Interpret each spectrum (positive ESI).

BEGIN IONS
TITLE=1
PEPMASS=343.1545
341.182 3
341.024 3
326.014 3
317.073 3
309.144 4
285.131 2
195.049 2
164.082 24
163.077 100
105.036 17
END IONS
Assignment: Ion formula probably C20H23O5+. A better scan would help confirm this. Some main peaks are unassigned, so the spectrum may be mixed. It comes off at 3.6 min.

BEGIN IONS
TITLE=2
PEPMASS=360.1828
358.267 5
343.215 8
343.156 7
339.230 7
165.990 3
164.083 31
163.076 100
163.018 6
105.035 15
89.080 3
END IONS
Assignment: Assigned ions: 343.156 C20H23O5+, 163.076 C10H11O2+, 105.035 C7H5O+. Tentatively Di(propylene glycol) dibenzoate, CC(COCC(C)OC(=O)c1ccccc1)OC(=O)c1ccccc1 (C20H22O5, [M+NH4]+). Likely class: Benzene and substituted derivatives. Confidence 0.61. It comes off at 3.8 min.
Chance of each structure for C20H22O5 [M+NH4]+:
Di(propylene glycol) dibenzoate, CC(COCC(C)OC(=O)c1ccccc1)OC(=O)c1ccccc1: 61%
2-(2-benzoyloxypropoxy)propyl benzoate, CC(COC(=O)c1ccccc1)OCC(C)OC(=O)c1ccccc1: 14%
2-(1-benzoyloxypropan-2-yloxy)propyl benzoate, CC(COC(=O)c1ccccc1)OC(C)COC(=O)c1ccccc1: 6%
3-(3-benzoyloxypropoxy)propyl benzoate, O=C(OCCCOCCCOC(=O)c1ccccc1)c1ccccc1: 4%
something else: 15%

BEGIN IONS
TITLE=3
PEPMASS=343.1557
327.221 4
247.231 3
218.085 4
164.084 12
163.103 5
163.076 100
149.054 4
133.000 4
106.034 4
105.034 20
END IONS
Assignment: Likely Di(propylene glycol) dibenzoate, CC(COCC(C)OC(=O)c1ccccc1)OC(=O)c1ccccc1 or a close isomer (C20H22O5, [M+H]+). A better scan would help confirm this. Confidence 0.70. It comes off at 4.2 min.
Chance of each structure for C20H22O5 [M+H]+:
Di(propylene glycol) dibenzoate, CC(COCC(C)OC(=O)c1ccccc1)OC(=O)c1ccccc1: 38%
3-(3-benzoyloxypropoxy)propyl benzoate, O=C(OCCCOCCCOC(=O)c1ccccc1)c1ccccc1: 6%
2-(2-benzoyloxypropoxy)propyl benzoate, CC(COC(=O)c1ccccc1)OCC(C)OC(=O)c1ccccc1: 6%
something else: 50%

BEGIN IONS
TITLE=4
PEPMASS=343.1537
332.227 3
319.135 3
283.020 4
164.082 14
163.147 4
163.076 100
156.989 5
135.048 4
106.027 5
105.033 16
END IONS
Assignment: Tentatively Di(propylene glycol) dibenzoate, CC(COCC(C)OC(=O)c1ccccc1)OC(=O)c1ccccc1 (C20H22O5, [M+H]+). Likely class: Benzene and substituted derivatives. Confidence 0.60. It comes off at 2.0 min.
Chance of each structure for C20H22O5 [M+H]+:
Di(propylene glycol) dibenzoate, CC(COCC(C)OC(=O)c1ccccc1)OC(=O)c1ccccc1: 60%
2-(2-benzoyloxypropoxy)propyl benzoate, CC(COC(=O)c1ccccc1)OCC(C)OC(=O)c1ccccc1: 11%
3-(3-benzoyloxypropoxy)propyl benzoate, O=C(OCCCOCCCOC(=O)c1ccccc1)c1ccccc1: 10%
2-(1-benzoyloxypropan-2-yloxy)propyl benzoate, CC(COC(=O)c1ccccc1)OC(C)COC(=O)c1ccccc1: 9%
something else: 10%

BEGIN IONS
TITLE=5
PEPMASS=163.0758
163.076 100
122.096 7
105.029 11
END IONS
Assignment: The ion is C10H11O2+. A better scan would help confirm this. It comes off at 4.3 min.

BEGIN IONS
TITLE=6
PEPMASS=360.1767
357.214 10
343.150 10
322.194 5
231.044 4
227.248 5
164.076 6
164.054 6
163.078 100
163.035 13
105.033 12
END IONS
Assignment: Ion formula probably C20H26NO5+. A better scan would help confirm this. Some main peaks are unassigned, so the spectrum may be mixed. It comes off at 2.1 min.

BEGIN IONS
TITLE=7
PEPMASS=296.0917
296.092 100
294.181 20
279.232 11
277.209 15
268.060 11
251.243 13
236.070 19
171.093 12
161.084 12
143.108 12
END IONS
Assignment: Precursor loses C2H4 to 268.060, C2H4O2 to 236.070. Small ions: 143.108 C8H15O2+. It comes off at 2.1 min.

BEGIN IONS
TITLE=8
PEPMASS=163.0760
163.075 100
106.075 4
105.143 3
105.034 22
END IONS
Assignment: Ion formula probably C10H11O2+. A better scan would help confirm this. Confidence 0.90. It comes off at 3.7 min.
Chance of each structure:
Allyl benzoate, C=CCOC(=O)c1ccccc1 as [M+H]+: 30%
Benzoylacetone, CC(=O)CC(=O)c1ccccc1 as [M+H]+: 9%
3-hydroxypropyl benzoate, O=C(OCCCO)c1ccccc1 as [M+H-H2O]+: 5%
something else: 56%

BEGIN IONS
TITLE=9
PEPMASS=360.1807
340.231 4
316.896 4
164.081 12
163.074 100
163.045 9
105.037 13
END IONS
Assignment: Tentatively Di(propylene glycol) dibenzoate, CC(COCC(C)OC(=O)c1ccccc1)OC(=O)c1ccccc1 (C20H22O5, [M+NH4]+). Likely class: Benzene and substituted derivatives. Confidence 0.62. It comes off at 1.5 min.
Chance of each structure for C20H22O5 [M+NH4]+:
Di(propylene glycol) dibenzoate, CC(COCC(C)OC(=O)c1ccccc1)OC(=O)c1ccccc1: 62%
2-(2-benzoyloxypropoxy)propyl benzoate, CC(COC(=O)c1ccccc1)OCC(C)OC(=O)c1ccccc1: 14%
2-(1-benzoyloxypropan-2-yloxy)propyl benzoate, CC(COC(=O)c1ccccc1)OC(C)COC(=O)c1ccccc1: 6%
3-(3-benzoyloxypropoxy)propyl benzoate, O=C(OCCCOCCCOC(=O)c1ccccc1)c1ccccc1: 4%
something else: 14%

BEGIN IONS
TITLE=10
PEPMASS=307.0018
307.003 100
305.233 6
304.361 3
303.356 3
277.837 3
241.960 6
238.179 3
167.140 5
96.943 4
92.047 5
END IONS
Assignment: Ion formula probably C10H9ClN4NaO2S+. Another ion of the same compound would help confirm this. It comes off at 2.7 min.

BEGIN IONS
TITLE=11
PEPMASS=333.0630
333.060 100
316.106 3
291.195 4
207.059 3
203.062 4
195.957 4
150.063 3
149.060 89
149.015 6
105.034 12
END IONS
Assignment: Tentatively Sulfadimethoxine, COc1cc(NS(=O)(=O)c2ccc(N)cc2)nc(OC)n1 (C12H14N4O4S, [M+Na]+). Likely class: Benzene and substituted derivatives. Another ion of the same compound would help confirm this. Confidence 0.66. It comes off at 3.4 min.

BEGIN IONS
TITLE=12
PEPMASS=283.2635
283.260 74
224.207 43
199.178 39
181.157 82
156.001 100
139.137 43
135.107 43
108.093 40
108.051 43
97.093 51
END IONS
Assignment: Ion formula probably C18H35O2+. A better scan would help confirm this. Some main peaks are unassigned, so the spectrum may be mixed. It comes off at 2.9 min.

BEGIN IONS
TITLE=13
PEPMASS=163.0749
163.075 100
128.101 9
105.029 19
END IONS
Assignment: The ion is C10H11O2+. A better scan would help confirm this. It comes off at 3.1 min.

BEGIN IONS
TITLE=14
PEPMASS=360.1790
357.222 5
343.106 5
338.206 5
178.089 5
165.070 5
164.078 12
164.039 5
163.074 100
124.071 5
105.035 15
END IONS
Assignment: Likely Di(propylene glycol) dibenzoate, CC(COCC(C)OC(=O)c1ccccc1)OC(=O)c1ccccc1 or a close isomer (C20H22O5, [M+NH4]+). Likely class: Benzene and substituted derivatives. A better scan would help confirm this. Confidence 0.79. It comes off at 3.2 min.
Chance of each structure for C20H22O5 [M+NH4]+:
Di(propylene glycol) dibenzoate, CC(COCC(C)OC(=O)c1ccccc1)OC(=O)c1ccccc1: 46%
2-(2-benzoyloxypropoxy)propyl benzoate, CC(COC(=O)c1ccccc1)OCC(C)OC(=O)c1ccccc1: 19%
2-(1-benzoyloxypropan-2-yloxy)propyl benzoate, CC(COC(=O)c1ccccc1)OC(C)COC(=O)c1ccccc1: 9%
3-(3-benzoyloxypropoxy)propyl benzoate, O=C(OCCCOCCCOC(=O)c1ccccc1)c1ccccc1: 8%
something else: 18%

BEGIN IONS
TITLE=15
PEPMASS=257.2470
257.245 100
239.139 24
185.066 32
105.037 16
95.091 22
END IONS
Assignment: The ion is C16H33O2+. A better scan would help confirm this. It comes off at 3.3 min.

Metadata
Acquired on: maXis
Sample metadata: method: reverse phase C18, positive ESI, maXis II; run type: pooled QC
Study: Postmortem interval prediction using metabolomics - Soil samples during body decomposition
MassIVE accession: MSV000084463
